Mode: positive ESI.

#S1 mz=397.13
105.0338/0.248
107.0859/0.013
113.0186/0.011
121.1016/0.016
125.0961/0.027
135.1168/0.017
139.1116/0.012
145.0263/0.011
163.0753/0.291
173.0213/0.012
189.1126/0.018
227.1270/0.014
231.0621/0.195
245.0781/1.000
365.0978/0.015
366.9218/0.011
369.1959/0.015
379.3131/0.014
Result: Unassigned. tR 5.1 min.

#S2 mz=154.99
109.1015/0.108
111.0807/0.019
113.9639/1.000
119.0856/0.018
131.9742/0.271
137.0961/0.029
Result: Reads as iron adduct ion (FeC4H7N2O+). Estimated probability 0.92. tR 5.1 min.

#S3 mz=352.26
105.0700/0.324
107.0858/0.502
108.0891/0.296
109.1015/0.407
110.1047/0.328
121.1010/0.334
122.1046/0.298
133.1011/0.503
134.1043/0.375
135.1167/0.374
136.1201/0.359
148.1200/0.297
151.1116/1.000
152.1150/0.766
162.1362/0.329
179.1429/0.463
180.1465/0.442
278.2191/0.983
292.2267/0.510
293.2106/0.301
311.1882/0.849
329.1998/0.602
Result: Small ions: 151.1116 C10H15O+, 135.1167 C10H15+, 133.1011 C10H13+, 109.1015 C8H13+, 107.0858 C8H11+, 105.0700 C8H9+. tR 5.1 min.

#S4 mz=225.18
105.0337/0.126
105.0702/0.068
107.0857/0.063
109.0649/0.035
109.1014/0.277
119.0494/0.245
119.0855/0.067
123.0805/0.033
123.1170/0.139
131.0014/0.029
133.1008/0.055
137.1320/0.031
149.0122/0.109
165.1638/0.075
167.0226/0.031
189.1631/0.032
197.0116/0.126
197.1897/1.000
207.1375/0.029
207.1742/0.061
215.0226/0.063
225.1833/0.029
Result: Unknown. tR 5.2 min.

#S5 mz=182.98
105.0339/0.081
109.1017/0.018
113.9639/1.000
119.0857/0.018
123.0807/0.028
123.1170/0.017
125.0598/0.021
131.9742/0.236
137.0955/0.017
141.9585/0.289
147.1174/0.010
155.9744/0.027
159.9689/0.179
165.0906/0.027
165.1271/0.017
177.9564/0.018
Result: Likely inorganic or metal-containing ion. This scan alone may not settle the call. Estimated probability 0.76. tR 5.2 min.

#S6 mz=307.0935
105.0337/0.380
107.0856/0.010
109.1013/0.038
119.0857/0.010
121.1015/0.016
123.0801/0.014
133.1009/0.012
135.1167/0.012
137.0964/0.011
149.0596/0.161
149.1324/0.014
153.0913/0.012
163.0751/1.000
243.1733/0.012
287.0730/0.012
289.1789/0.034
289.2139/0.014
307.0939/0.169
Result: Unknown. tR 5.2 min.

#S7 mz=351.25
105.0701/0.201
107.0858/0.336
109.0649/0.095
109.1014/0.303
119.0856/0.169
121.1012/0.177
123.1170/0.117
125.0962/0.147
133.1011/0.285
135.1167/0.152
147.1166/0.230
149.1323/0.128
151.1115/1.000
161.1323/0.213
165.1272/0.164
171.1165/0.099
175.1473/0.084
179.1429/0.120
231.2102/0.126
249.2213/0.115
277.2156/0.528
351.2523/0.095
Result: Small ions: 151.1115 C10H15O+, 149.1323 C11H17+, 147.1166 C11H15+, 135.1167 C10H15+, 133.1011 C10H13+, 125.0962 C8H13O+, 123.1170 C9H15+, 119.0856 C9H11+, 109.1014 C8H13+, 109.0649 C7H9O+, 107.0858 C8H11+, 105.0701 C8H9+. tR 5.2 min.

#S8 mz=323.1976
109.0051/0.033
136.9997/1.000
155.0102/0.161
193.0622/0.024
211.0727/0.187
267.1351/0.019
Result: No confident match or formula. tR 5.2 min.

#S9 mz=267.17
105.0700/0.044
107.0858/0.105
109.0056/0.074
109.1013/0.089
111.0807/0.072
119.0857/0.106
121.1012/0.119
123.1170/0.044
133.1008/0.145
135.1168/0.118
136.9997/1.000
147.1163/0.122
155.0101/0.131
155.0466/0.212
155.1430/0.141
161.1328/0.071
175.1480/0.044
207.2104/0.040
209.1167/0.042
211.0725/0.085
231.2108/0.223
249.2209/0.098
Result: Small ions: 161.1328 C12H17+, 155.1430 C10H19O+, 147.1163 C11H15+, 135.1168 C10H15+, 133.1008 C10H13+, 119.0857 C9H11+, 111.0807 C7H11O+, 109.1013 C8H13+, 107.0858 C8H11+. tR 5.2 min.

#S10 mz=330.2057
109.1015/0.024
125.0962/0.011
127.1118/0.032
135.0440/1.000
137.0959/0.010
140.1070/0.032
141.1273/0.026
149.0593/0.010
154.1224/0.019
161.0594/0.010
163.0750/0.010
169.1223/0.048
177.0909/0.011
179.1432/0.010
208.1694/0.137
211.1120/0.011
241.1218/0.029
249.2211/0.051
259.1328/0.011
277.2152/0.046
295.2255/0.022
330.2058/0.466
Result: Not annotated. tR 5.2 min.

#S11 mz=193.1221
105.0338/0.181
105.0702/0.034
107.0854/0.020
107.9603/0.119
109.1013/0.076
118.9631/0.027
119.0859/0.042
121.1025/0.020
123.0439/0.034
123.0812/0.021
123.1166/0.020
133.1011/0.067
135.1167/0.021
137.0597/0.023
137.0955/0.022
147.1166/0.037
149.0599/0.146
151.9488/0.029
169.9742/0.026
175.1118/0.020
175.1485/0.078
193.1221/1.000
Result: Small ions: 147.1166 C11H15+, 137.0597 C8H9O2+, 135.1167 C10H15+, 133.1011 C10H13+, 123.1166 C9H15+, 123.0439 C7H7O2+, 119.0859 C9H11+, 109.1013 C8H13+, 107.0854 C8H11+, 105.0702 C8H9+. tR 5.2 min.

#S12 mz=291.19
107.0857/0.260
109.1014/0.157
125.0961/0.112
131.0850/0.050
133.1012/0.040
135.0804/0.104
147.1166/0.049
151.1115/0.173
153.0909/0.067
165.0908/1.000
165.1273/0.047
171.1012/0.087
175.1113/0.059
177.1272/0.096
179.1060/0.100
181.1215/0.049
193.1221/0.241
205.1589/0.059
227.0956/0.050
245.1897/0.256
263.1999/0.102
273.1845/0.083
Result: Small ions: 171.1012 C9H15O3+, 125.0961 C8H13O+, 109.1014 C8H13+, 107.0857 C8H11+. tR 5.3 min.

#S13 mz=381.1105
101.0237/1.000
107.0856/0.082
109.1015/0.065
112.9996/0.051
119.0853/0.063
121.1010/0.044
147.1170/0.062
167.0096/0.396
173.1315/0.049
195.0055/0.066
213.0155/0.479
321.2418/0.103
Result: Small ions: 147.1170 C11H15+, 119.0853 C9H11+, 109.1015 C8H13+, 107.0856 C8H11+, 101.0237 C4H5O3+. tR 5.3 min.

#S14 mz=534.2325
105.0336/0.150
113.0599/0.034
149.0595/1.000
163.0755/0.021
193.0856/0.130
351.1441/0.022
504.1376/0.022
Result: Unassigned. tR 5.3 min.

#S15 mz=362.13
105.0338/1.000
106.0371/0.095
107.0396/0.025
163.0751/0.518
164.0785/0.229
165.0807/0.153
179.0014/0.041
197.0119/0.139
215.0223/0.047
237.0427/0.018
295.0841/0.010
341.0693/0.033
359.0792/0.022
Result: Unassigned. tR 5.3 min.

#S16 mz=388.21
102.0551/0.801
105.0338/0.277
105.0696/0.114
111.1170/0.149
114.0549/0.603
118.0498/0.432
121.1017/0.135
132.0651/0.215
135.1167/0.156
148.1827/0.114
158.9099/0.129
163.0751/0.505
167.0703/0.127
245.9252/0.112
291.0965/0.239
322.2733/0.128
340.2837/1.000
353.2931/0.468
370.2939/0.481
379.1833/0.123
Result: Small ions: 167.0703 C9H11O3+, 135.1167 C10H15+, 132.0651 C5H10NO3+, 118.0498 C4H8NO3+, 114.0549 C5H8NO2+, 111.1170 C8H15+, 105.0696 C8H9+, 102.0551 C4H8NO2+. tR 5.3 min.

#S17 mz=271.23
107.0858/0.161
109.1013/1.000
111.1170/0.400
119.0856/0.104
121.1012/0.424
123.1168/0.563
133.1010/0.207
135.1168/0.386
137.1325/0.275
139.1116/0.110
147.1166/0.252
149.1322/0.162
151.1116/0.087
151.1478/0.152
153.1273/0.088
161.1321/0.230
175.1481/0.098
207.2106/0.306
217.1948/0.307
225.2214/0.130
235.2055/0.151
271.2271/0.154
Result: No confident match or formula. tR 5.3 min.

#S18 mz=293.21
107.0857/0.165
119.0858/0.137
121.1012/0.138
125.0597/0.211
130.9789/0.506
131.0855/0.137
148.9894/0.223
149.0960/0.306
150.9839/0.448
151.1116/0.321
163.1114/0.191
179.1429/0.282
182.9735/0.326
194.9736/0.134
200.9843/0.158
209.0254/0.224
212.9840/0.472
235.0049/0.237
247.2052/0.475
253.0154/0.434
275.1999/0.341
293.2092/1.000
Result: Small ions: 163.1114 C11H15O+, 151.1116 C10H15O+, 149.0960 C10H13O+, 131.0855 C10H11+, 125.0597 C7H9O2+, 119.0858 C9H11+, 107.0857 C8H11+. tR 5.3 min.

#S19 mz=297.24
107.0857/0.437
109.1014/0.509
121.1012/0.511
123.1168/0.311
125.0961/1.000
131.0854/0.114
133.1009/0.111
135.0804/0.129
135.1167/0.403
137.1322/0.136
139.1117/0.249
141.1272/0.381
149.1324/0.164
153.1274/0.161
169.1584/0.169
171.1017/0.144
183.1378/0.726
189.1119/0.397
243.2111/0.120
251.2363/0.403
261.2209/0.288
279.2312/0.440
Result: Unassigned. tR 5.3 min.

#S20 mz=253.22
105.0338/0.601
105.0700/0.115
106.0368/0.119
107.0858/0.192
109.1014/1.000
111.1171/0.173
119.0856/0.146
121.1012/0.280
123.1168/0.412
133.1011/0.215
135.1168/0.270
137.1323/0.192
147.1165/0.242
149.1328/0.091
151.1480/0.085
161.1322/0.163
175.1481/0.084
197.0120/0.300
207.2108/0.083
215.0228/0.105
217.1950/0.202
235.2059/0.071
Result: Unassigned. tR 5.3 min.

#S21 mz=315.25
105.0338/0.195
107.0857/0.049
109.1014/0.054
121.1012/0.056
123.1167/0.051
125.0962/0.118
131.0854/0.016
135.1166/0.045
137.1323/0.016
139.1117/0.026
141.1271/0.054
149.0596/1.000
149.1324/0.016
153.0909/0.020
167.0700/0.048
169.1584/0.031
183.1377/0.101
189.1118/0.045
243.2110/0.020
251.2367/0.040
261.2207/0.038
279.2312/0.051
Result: Small ions: 109.1014 C8H13+. tR 5.3 min.

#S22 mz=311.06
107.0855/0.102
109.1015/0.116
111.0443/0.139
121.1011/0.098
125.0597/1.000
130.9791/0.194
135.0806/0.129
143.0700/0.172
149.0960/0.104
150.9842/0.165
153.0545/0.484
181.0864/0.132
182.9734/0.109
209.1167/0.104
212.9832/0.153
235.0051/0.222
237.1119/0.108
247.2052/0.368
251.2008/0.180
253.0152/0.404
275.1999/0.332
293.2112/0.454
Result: Small ions: 153.0545 C8H9O3+, 149.0960 C10H13O+, 143.0700 C7H11O3+, 135.0806 C9H11O+, 125.0597 C7H9O2+, 111.0443 C6H7O2+, 109.1015 C8H13+, 107.0855 C8H11+. tR 5.3 min.

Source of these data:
The study covers: Homo sapiens, Felis catus
Instrument: qExactive
Sample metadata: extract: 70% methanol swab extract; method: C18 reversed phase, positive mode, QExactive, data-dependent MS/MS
Project: Fermentation Festival Samples GNPS
